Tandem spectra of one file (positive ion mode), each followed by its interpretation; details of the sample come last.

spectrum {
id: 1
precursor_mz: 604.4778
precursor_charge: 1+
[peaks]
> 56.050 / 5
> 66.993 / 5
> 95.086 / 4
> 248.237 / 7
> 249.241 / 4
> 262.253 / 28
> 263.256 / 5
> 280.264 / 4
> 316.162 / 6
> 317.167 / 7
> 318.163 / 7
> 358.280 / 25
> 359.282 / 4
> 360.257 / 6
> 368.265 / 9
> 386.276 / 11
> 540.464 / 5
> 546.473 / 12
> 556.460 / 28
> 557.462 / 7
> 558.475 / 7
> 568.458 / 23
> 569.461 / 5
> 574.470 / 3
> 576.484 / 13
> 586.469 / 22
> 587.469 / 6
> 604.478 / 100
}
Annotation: Precursor loses H2O to 586.469, CO to 576.484, 2 H2O to 568.458, CH2O2 to 558.475. Fragments with one fitting formula: 95.086 C7H11+. Retention time: 3348 s.

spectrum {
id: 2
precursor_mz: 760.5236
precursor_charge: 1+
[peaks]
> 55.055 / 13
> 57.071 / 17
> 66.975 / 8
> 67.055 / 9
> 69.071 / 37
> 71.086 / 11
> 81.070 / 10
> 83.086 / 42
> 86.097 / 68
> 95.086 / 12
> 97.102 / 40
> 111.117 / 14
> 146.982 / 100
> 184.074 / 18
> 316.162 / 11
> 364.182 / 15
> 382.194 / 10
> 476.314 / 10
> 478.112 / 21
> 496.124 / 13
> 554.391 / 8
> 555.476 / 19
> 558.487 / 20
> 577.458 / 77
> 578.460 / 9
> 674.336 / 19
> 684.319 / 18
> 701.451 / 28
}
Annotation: Likely formula C42H76NO7P ([M+Na]+, ion C42H76NNaO7P+). Retention time: 3349 s.
Fragment ions: 558.487 C34H65NNaO3+; 555.476 C35H64NaO3+; 146.982 C2H5NaO4P+; 111.117 C8H15+; 97.102 C7H13+; 95.086 C7H11+; 86.097 C5H12N+; 83.086 C6H11+; 81.070 C6H9+; 71.086 C5H11+; 69.071 C5H9+; 67.055 C5H7+; 57.071 C4H9+; 55.055 C4H7+

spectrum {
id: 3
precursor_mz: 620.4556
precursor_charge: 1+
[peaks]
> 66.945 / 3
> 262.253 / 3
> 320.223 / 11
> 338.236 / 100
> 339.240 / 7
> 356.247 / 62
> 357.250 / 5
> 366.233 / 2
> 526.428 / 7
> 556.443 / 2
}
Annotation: Tentative composition C33H65NO7P+. The selected precursor is its M+2 isotope peak. Retention time: 3350 s.

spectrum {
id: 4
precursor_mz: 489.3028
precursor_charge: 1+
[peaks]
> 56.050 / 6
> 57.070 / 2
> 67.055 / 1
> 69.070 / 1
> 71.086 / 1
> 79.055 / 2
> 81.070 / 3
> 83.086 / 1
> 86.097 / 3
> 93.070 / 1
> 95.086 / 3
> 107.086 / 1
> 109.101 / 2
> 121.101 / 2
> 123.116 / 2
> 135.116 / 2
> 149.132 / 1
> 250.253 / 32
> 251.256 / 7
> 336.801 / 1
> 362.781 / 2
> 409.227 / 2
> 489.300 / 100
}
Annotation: Fragments with one fitting formula: 109.101 C8H13+, 95.086 C7H11+, 86.097 C5H12N+, 81.070 C6H9+, 79.055 C6H7+, 57.070 C4H9+. Retention time: 3352 s.

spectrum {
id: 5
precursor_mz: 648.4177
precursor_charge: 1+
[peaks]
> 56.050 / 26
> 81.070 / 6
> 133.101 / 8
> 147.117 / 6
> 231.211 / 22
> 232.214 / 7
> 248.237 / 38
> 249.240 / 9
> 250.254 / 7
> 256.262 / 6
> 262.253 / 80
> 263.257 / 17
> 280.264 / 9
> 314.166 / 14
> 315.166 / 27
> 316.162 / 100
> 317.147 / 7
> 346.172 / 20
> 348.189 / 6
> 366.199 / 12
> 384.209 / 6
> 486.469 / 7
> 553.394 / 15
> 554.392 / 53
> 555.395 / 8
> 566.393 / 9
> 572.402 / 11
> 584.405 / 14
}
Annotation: Precursor loses CH2O2 + H2O to 584.405. Fragments with one fitting formula: 133.101 C10H13+, 81.070 C6H9+. Retention time: 3353 s.

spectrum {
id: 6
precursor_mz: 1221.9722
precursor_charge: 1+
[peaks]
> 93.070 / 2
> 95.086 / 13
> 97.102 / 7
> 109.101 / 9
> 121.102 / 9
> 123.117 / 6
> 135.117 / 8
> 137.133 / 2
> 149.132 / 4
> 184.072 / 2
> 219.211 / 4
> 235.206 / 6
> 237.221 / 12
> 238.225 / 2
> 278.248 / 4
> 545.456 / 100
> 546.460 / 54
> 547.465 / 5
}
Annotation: Fragments with one fitting formula: 135.117 C10H15+, 123.117 C9H15+, 121.102 C9H13+, 109.101 C8H13+, 97.102 C7H13+, 95.086 C7H11+. Retention time: 3353 s.

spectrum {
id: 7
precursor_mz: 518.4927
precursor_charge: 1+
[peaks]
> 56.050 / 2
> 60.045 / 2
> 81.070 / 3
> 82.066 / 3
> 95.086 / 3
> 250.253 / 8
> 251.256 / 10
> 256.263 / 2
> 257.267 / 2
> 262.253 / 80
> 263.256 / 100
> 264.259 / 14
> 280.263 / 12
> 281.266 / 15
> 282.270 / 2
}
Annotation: Ion formula C34H64NO2+; adduct and structure open. Some main peaks are unassigned, so the spectrum may be mixed. Retention time: 3353 s.

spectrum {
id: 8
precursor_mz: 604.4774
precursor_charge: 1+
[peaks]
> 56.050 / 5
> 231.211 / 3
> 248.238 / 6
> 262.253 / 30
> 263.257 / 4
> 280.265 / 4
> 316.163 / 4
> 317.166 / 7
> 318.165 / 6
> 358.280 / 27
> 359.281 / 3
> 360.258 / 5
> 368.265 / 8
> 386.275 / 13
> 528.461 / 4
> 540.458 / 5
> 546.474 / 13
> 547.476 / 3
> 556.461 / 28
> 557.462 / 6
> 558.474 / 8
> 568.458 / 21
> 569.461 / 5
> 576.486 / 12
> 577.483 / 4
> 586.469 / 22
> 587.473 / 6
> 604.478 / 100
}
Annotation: Precursor loses H2O to 586.469, CO to 576.486, 2 H2O to 568.458, CH2O2 to 558.474. Retention time: 3354 s.

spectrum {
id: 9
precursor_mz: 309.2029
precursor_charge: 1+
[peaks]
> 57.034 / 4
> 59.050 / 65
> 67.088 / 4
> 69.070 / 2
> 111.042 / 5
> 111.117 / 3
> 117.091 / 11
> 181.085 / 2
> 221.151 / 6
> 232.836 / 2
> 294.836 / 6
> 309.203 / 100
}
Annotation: [M+Na]+ of C16H30O4; a weak lead is 2,2,4-Trimethyl-1,3-pentadienol diisobutyrate, CC(C)C(=O)OCC(C)(C)C(OC(=O)C(C)C)C(C)C or something close to it. Retention time: 3357 s.
Fragment ions: 309.203 C16H30NaO4+ (precursor); 221.151 C12H22NaO2+ (C4H8O2 lost); 117.091 C6H13O2+; 111.117 C8H15+; 111.042 C4H8NaO2+; 59.050 C3H7O+; 57.034 C3H5O+
Chance of each structure for C16H30O4 [M+Na]+: 0.30 2,2,4-Trimethyl-1,3-pentadienol diisobutyrate, CC(C)C(=O)OCC(C)(C)C(OC(=O)C(C)C)C(C)C; 0.70 none of these

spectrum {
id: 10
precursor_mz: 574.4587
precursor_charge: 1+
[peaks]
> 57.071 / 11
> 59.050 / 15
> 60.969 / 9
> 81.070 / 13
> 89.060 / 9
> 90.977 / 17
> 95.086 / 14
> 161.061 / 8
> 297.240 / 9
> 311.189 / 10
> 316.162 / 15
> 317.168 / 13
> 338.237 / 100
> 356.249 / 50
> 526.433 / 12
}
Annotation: Fragments with one fitting formula: 95.086 C7H11+, 89.060 C4H9O2+, 81.070 C6H9+, 57.071 C4H9+. Retention time: 3357 s.

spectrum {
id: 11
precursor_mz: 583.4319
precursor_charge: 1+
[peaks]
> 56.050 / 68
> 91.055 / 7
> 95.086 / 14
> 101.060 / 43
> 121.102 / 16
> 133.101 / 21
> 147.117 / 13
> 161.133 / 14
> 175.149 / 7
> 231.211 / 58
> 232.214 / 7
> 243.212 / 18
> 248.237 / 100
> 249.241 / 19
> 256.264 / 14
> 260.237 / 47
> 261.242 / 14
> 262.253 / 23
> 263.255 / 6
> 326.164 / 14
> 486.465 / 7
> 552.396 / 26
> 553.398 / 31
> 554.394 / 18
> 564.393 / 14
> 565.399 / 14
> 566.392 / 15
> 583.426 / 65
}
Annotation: Fragments with one fitting formula: 161.133 C12H17+, 133.101 C10H13+, 121.102 C9H13+, 101.060 C5H9O2+, 95.086 C7H11+, 91.055 C7H7+. Retention time: 3359 s.

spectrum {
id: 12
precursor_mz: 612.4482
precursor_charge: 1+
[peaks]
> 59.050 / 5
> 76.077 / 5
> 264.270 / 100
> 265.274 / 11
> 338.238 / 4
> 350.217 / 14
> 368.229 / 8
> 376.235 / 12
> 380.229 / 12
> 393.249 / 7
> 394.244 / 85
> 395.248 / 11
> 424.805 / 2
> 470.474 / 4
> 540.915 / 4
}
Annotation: Formula candidates: C34H62NO8+, score 0.27. Retention time: 3361 s.

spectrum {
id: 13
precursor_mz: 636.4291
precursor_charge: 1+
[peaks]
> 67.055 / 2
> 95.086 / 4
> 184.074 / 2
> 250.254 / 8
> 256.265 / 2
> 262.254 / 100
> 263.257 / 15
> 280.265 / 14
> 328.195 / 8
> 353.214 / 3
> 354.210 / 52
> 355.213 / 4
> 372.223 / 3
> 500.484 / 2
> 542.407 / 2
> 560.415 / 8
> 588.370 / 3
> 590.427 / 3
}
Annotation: Formula candidates: C36H62NO6S+, score 0.55. The first would be C36H61NO6S as [M+H]+. If C36H62NO6S+: peaks explained: 560.415 C34H58NO3S+, 354.210 C19H32NO3S+, 328.195 C17H30NO3S+, 280.265 C18H34NO+, 262.254 C18H32N+, 250.254 C17H32N+. Retention time: 3362 s.

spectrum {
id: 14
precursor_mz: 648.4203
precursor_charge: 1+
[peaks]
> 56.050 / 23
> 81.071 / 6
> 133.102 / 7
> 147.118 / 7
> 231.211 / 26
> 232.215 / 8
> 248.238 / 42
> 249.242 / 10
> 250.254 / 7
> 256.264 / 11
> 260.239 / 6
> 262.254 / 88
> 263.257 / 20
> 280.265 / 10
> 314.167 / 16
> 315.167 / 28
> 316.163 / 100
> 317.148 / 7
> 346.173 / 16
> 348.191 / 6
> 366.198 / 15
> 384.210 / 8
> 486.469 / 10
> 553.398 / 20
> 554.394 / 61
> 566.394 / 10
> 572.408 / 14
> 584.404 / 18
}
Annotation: Fragments with one fitting formula: 147.118 C11H15+, 133.102 C10H13+. Retention time: 3364 s.

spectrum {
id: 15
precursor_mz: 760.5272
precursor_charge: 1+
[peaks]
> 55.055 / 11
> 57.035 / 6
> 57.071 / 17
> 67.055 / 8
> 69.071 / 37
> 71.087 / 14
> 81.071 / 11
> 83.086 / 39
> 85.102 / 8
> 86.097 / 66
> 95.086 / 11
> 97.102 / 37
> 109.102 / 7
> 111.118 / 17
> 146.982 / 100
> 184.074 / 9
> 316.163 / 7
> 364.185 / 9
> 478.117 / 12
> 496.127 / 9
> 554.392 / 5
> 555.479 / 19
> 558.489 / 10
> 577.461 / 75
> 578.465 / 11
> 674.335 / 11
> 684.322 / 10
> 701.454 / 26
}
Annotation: Likely formula C42H76NO7P ([M+Na]+, ion C42H76NNaO7P+). Retention time: 3364 s.
Fragment ions: 701.454 C39H67NaO7P+ (C3H9N lost); 555.479 C37H63O3+; 146.982 C2H5NaO4P+; 111.118 C8H15+; 109.102 C8H13+; 97.102 C7H13+; 95.086 C7H11+; 86.097 C5H12N+; 85.102 C6H13+; 83.086 C6H11+; 81.071 C6H9+; 71.087 C5H11+; 69.071 C5H9+; 67.055 C5H7+; 57.071 C4H9+; 57.035 C3H5O+; 55.055 C4H7+

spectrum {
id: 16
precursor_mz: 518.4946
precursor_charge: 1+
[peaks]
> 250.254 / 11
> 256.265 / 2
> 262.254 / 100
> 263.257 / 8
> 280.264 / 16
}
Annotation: A weak lead: Cer 34:2;O2, C34H65NO3, [M+H-H2O]+. Retention time: 3366 s.
Fragment ions: 280.264 C18H34NO+; 262.254 C18H32N+; 250.254 C17H32N+

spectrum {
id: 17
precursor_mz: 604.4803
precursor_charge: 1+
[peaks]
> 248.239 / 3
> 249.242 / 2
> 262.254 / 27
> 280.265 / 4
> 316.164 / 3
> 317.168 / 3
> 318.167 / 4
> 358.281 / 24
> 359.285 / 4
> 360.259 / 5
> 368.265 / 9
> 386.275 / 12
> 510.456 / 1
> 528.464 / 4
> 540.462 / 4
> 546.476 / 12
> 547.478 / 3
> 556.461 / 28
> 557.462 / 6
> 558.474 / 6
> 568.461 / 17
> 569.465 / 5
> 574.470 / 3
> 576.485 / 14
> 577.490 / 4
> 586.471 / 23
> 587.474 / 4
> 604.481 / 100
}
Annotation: Precursor loses H2O to 586.471, 2 H2O to 568.461. Retention time: 3366 s.

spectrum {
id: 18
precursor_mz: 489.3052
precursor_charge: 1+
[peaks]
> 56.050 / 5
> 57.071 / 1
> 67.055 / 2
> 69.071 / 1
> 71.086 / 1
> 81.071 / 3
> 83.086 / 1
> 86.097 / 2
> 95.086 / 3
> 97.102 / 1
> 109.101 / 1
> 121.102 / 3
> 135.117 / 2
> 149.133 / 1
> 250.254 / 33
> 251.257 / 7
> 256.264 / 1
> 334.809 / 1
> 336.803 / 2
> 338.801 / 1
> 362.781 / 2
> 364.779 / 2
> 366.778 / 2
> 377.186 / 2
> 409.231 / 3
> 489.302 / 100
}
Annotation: Fragments with one fitting formula: 121.102 C9H13+, 95.086 C7H11+, 86.097 C5H12N+, 67.055 C5H7+. Retention time: 3366 s.

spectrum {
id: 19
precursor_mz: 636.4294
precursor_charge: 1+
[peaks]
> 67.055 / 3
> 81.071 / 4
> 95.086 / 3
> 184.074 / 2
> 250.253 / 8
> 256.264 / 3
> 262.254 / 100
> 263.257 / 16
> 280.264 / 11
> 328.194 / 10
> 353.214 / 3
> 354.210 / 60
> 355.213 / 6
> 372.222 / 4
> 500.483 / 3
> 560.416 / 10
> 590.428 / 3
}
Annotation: Formula candidates: C36H62NO6S+, score 0.81. If C36H62NO6S+: fragment formulas: 560.416 C34H58NO3S+, 372.222 C19H34NO4S+, 354.210 C19H32NO3S+, 328.194 C17H30NO3S+, 280.264 C18H34NO+, 262.254 C18H32N+, 250.253 C17H32N+. Retention time: 3368 s.

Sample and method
Source: Bathymodiolus childressi
Acquired on: Q Exactive
Preparation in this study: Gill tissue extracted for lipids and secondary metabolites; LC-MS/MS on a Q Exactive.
Material: gill tissue
Data set: Bathymodiolus comp
Repository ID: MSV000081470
